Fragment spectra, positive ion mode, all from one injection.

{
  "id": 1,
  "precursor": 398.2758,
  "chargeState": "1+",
  "ions": [[81.070,146,"C6H9+"],[87.044,141,"C4H7O2+"],[87.081,177,"C5H11O+"],[89.060,735,"C4H9O2+"],[95.086,131,"C7H11+"],[101.060,129,"C5H9O2+"],[103.039,754,"C4H7O3+"],[103.076,773,"C5H11O2+"],[115.112,554,"C7H15O+"],[117.055,506,"C5H9O3+"],[117.091,303,"C6H13O2+"],[131.107,892,"C7H15O2+"],[133.086,763],[150.113,790,"C6H16NO3+"],[159.138,1000,"C9H19O2+"],[189.149,142,"C10H21O3+"],[221.138,232,"C10H21O5+ (loss of C8H19NO3)"],[249.133,271],[267.144,366,"C11H23O7+ (loss of C7H17NO)"],[318.301,173],[363.181,143],[398.277,151,"C18H40NO8+ (precursor)"]]
}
Best ion formula, uncertain: C18H40NO8+. It comes off at 7.7 min.

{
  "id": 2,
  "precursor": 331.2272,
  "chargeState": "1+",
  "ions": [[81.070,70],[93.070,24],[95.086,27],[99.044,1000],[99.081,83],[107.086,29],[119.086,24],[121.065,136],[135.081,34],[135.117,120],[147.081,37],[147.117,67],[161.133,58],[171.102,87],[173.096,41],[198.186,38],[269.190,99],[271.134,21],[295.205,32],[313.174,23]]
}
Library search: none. Formula candidates: C21H31O3+ (87% of fragment height). Assuming C21H31O3+: peaks explained: 269.190 C19H25O+, 173.096 C12H13O+, 171.102 C9H15O3+, 161.133 C12H17+, 147.117 C11H15+, 135.117 C10H15+, 121.065 C8H9O+, 99.081 C6H11O+, 99.044 C5H7O2+, 81.070 C6H9+. It comes off at 7.7 min.

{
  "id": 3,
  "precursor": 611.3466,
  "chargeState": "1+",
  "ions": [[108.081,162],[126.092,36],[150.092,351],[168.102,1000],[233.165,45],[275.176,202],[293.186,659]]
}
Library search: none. Formula candidates: C36H48N2NaO5+ (100% of fragment height). Fragments with one fitting formula: 168.102 C9H14NO2+, 150.092 C9H12NO+, 108.081 C7H10N+. It comes off at 7.7 min.

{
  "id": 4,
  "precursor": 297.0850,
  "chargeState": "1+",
  "ions": [[81.070,21],[93.070,17],[95.086,30],[107.086,21],[109.065,23],[109.101,19],[121.101,20],[126.092,20],[145.101,21],[151.076,16],[193.123,80],[219.139,23],[233.154,21],[238.217,152],[257.072,22],[259.068,21],[261.149,42],[264.051,28],[277.079,27],[279.074,800,"C14H10F3N2O+ (loss of H2O)"],[297.085,1000,"C14H12F3N2O2+ (precursor)"]]
}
[M+H]+ of C14H11F3N2O2; best candidate, uncertain: Flunixin, Cc1c(Nc2ncccc2C(=O)O)cccc1C(F)(F)F. Class: Benzene and substituted derivatives. It comes off at 8.2 min.
Structure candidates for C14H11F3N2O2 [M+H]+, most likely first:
- Flunixin, Cc1c(Nc2ncccc2C(=O)O)cccc1C(F)(F)F: 61%
- other: 39%

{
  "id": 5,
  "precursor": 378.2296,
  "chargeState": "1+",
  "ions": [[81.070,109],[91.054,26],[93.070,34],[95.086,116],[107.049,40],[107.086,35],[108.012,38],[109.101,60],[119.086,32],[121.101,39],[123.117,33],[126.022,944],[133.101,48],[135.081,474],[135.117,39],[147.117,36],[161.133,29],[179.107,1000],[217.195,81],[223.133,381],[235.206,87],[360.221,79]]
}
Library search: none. No confident formula. Fragments with one fitting formula: 135.081 C9H11O+, 109.101 C8H13+, 95.086 C7H11+, 81.070 C6H9+. It comes off at 8.2 min.

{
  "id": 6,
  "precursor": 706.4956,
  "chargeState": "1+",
  "ions": [[85.065,23],[87.044,198,"C4H7O2+"],[87.081,28],[89.060,1000,"C4H9O2+"],[101.060,44,"C5H9O2+"],[101.096,23],[103.076,310,"C5H11O2+"],[115.112,205,"C7H15O+"],[117.091,131,"C6H13O2+"],[129.091,47,"C7H13O2+"],[131.071,61,"C6H11O3+"],[131.107,60,"C7H15O2+"],[133.086,647],[147.102,35],[159.138,319,"C9H19O2+"],[161.117,38],[173.118,25],[175.097,41,"C8H15O4+"],[175.133,27],[177.112,214,"C8H17O4+"],[221.139,41,"C10H21O5+"],[706.498,38,"C33H72NO14+ (precursor)"]]
}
Best ion formula, uncertain: C33H72NO14+. It comes off at 8.2 min.

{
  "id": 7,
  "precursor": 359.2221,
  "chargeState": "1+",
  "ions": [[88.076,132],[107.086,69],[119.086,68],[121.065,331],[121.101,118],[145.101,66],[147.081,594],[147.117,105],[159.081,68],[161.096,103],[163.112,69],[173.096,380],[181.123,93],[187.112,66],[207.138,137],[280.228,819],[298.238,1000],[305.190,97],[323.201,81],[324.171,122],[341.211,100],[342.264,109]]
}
C22H31O4+; most likely C22H30O4 as [M+H]+. No structure assigned. It comes off at 8.4 min.

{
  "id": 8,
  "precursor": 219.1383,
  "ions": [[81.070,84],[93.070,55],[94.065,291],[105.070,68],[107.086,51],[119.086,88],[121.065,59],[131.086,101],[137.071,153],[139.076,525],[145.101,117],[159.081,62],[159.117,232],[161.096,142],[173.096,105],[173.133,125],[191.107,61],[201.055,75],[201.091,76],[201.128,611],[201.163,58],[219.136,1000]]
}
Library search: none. No confident formula. Mass differences fit H2O to 201.128, CH2O2 to 173.133, C2H6O to 173.096, C2H4O2 to 159.117. Fragments with one fitting formula: 173.133 C13H17+, 159.117 C12H15+, 145.101 C11H13+, 139.076 C8H11O2+, 131.086 C10H11+, 121.065 C8H9O+, 119.086 C9H11+, 107.086 C8H11+, 105.070 C8H9+, 93.070 C7H9+, 81.070 C6H9+. It comes off at 8.4 min.

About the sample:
Source given for the study: environmental samples
MS platform: Q Exactive
Material: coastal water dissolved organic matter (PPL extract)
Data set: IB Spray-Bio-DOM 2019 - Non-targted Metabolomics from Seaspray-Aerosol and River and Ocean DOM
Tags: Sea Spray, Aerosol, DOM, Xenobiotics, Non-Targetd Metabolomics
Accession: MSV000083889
